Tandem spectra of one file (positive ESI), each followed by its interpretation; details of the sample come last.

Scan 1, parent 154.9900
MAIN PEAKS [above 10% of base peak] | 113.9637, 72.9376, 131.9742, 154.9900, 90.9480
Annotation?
Reads as inorganic or metal-containing ion. Observed at 5.4 min.

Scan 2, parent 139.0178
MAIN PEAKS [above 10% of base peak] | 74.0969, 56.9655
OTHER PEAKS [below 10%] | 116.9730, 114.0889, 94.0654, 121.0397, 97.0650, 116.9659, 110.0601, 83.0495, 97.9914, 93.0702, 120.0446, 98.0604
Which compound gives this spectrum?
Unknown. Observed at 5.3 min.

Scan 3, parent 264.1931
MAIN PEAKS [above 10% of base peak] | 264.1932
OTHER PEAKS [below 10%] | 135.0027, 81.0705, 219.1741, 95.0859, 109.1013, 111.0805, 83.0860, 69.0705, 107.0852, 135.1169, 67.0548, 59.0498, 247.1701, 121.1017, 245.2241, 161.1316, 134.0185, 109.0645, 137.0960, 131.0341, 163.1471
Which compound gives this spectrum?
Best ion formula, uncertain: C14H27NNaO2+. Observed at 5.3 min.
Peak formulas, by exact mass: m/z 264.1932 C14H27NNaO2+ precursor; m/z 137.0960 C9H13O+; m/z 135.1169 C10H15+; m/z 121.1017 C9H13+; m/z 111.0805 C7H11O+; m/z 109.1013 C8H13+; m/z 109.0645 C7H9O+; m/z 107.0852 C8H11+; m/z 95.0859 C7H11+; m/z 83.0860 C6H11+; m/z 81.0705 C6H9+; m/z 69.0705 C5H9+; m/z 67.0548 C5H7+; m/z 59.0498 C3H7O+

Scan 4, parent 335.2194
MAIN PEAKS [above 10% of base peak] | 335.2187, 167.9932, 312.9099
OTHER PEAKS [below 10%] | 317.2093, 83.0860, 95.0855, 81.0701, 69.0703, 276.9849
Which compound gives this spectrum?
Best ion formula, uncertain: C18H32NaO4+. Observed at 5.4 min.

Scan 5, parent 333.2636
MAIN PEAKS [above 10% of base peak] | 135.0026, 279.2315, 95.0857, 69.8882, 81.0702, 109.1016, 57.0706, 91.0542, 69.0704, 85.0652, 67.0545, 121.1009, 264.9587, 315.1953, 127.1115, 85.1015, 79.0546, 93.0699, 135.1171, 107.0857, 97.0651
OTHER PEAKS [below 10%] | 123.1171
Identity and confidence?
Ion C18H37O5+, likely [M+H]+ of C18H36O5; structure open. Class: Fatty Acyls. Observed at 5.3 min.
Peak formulas, by exact mass: m/z 279.2315 C18H31O2+; m/z 135.1171 C10H15+; m/z 127.1115 C8H15O+; m/z 123.1171 C9H15+; m/z 121.1009 C9H13+; m/z 109.1016 C8H13+; m/z 107.0857 C8H11+; m/z 97.0651 C6H9O+; m/z 95.0857 C7H11+; m/z 93.0699 C7H9+; m/z 91.0542 C7H7+; m/z 85.1015 C6H13+; m/z 85.0652 C5H9O+; m/z 81.0702 C6H9+; m/z 79.0546 C6H7+; m/z 69.0704 C5H9+; m/z 67.0545 C5H7+; m/z 57.0706 C4H9+

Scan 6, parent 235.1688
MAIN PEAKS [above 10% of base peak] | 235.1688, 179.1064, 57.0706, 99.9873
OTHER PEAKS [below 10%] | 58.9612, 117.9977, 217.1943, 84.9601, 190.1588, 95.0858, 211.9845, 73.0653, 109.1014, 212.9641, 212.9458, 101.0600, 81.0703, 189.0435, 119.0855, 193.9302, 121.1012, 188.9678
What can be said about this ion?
Ion C15H23O2+, likely [M+H]+ of C15H22O2; structure open. Observed at 5.4 min.

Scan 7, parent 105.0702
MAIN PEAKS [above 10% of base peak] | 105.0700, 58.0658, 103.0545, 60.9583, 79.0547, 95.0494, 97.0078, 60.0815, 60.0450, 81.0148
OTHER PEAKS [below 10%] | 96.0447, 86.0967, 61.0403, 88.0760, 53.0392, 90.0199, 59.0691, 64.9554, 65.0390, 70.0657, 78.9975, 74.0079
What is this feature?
By mass alone: 103.0545 C8H7+, 79.0547 C6H7+, 65.0390 C5H5+, 53.0392 C4H5+. Observed at 5.3 min.

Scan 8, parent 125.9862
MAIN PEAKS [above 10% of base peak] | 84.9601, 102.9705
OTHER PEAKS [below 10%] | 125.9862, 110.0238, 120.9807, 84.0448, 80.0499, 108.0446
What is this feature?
Reads as calcium adduct ion (CaC3H4NO2+). Observed at 5.3 min.

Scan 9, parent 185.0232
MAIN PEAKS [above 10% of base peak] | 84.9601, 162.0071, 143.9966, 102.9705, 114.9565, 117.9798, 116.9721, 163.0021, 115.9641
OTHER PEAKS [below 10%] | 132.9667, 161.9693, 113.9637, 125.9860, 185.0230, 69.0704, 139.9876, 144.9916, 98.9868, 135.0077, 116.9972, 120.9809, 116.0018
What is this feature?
Reads as inorganic or metal-containing ion. A better scan would help confirm this. Observed at 5.3 min.

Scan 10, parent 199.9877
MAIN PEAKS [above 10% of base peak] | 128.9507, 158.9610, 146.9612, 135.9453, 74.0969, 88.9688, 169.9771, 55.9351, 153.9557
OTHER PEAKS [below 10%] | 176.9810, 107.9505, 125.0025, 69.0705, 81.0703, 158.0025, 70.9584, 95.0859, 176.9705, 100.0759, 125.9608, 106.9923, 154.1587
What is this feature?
Reads as inorganic or metal-containing ion. Observed at 5.3 min.

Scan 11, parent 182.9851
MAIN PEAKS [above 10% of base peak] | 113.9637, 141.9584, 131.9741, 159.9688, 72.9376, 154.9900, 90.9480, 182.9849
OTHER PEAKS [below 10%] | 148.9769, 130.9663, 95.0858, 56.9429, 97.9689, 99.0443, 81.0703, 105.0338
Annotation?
Reads as inorganic or metal-containing ion. Observed at 5.4 min.

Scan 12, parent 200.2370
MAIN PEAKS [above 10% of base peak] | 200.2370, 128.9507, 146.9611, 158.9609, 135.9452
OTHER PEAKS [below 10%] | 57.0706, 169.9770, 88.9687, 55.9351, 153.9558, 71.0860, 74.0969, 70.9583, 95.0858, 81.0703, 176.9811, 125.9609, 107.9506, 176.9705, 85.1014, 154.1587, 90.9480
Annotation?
Best ion formula, uncertain: C13H30N+. A better scan would help confirm this. Observed at 5.4 min.

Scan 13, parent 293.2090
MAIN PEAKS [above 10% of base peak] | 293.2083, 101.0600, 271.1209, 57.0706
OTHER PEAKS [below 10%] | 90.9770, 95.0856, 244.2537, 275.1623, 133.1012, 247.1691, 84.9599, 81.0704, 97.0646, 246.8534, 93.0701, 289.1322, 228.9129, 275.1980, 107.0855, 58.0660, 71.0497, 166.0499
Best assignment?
Best ion formula, uncertain: C16H30NaO3+. This ion alone may not settle the call. Observed at 5.3 min.
Peak formulas, by exact mass: m/z 293.2083 C16H30NaO3+ precursor; m/z 275.1980 C16H28NaO2+; m/z 133.1012 C10H13+; m/z 107.0855 C8H11+; m/z 101.0600 C5H9O2+; m/z 97.0646 C6H9O+; m/z 95.0856 C7H11+; m/z 93.0701 C7H9+; m/z 81.0704 C6H9+; m/z 71.0497 C4H7O+; m/z 57.0706 C4H9+

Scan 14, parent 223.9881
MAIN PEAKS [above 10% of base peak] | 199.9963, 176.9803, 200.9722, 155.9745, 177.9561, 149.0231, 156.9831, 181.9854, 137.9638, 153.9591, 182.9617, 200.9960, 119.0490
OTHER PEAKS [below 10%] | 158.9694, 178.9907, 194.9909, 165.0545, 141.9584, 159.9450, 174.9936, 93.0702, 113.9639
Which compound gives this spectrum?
Reads as inorganic or metal-containing ion. Observed at 5.4 min.

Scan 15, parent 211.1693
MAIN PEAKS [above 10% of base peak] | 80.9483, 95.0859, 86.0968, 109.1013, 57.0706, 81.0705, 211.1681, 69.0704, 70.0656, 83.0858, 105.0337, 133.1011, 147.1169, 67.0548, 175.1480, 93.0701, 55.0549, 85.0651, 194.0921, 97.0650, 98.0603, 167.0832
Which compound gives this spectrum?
Neutral losses: 2 H2O to 175.1480. By mass alone: 109.1013 C8H13+, 97.0650 C6H9O+, 95.0859 C7H11+, 93.0701 C7H9+, 85.0651 C5H9O+, 83.0858 C6H11+, 81.0705 C6H9+, 69.0704 C5H9+, 67.0548 C5H7+, 57.0706 C4H9+, 55.0549 C4H7+. Observed at 5.4 min.

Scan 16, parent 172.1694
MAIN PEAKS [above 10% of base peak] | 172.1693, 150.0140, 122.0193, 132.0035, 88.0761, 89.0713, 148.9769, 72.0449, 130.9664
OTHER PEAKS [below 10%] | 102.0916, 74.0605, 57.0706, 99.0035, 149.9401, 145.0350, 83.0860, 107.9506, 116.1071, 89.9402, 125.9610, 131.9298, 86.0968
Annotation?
The ion is C10H22NO+. Observed at 5.3 min.

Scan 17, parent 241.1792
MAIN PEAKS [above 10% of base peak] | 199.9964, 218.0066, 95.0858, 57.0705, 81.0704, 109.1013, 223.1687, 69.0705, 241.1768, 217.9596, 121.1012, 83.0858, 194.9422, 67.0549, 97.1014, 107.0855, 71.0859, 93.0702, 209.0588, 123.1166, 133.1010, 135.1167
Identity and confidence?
The ion is C14H25O3+. A better scan would help confirm this. Observed at 5.4 min.
Peak formulas, by exact mass: m/z 223.1687 C14H23O2+; m/z 135.1167 C10H15+; m/z 123.1166 C9H15+; m/z 121.1012 C9H13+; m/z 109.1013 C8H13+; m/z 107.0855 C8H11+; m/z 97.1014 C7H13+; m/z 95.0858 C7H11+; m/z 93.0702 C7H9+; m/z 83.0858 C6H11+; m/z 81.0704 C6H9+; m/z 71.0859 C5H11+; m/z 69.0705 C5H9+; m/z 67.0549 C5H7+; m/z 57.0705 C4H9+

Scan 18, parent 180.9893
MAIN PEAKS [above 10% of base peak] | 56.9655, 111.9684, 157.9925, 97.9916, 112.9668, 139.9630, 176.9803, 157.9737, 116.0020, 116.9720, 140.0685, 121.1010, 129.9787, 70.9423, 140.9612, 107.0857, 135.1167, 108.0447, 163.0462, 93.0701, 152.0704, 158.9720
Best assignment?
Reads as calcium adduct ion (CaC3H6N2O3Na+). Observed at 5.4 min.

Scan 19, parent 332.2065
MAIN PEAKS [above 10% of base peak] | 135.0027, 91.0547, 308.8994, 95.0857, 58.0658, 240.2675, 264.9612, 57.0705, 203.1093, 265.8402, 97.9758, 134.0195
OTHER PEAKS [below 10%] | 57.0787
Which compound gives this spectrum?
By mass alone: 95.0857 C7H11+, 91.0547 C7H7+, 58.0658 C3H8N+, 57.0705 C4H9+. Often a marker: 91.0547 (benzyl or tropylium); isomers are possible. Observed at 5.3 min.

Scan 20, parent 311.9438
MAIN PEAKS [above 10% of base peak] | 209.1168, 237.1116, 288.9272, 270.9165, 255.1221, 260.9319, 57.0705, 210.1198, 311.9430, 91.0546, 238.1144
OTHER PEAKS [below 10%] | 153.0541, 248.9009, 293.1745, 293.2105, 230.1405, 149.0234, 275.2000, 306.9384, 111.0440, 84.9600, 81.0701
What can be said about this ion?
Reads as inorganic or metal-containing ion. A better scan would help confirm this. Observed at 5.4 min.

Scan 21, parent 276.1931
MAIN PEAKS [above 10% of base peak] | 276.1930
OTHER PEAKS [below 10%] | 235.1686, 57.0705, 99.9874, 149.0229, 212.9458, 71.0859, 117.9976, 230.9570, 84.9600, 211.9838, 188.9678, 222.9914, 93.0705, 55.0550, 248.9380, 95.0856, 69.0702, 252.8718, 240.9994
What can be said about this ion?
The ion is C15H27NNaO2+. This ion alone may not settle the call. Observed at 5.4 min.

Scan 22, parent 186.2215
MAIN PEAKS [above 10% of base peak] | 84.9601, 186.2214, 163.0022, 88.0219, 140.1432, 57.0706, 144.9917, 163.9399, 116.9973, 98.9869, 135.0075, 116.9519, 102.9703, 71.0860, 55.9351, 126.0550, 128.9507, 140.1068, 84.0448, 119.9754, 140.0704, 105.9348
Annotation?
Best ion formula, uncertain: C12H28N+. Much of the strong signal is not assigned to this ion. Observed at 5.3 min.

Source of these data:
Mass spectrometer: Q Exactive
Run type: standard
Method: C18 positive ESI Q Exactive Plus
Data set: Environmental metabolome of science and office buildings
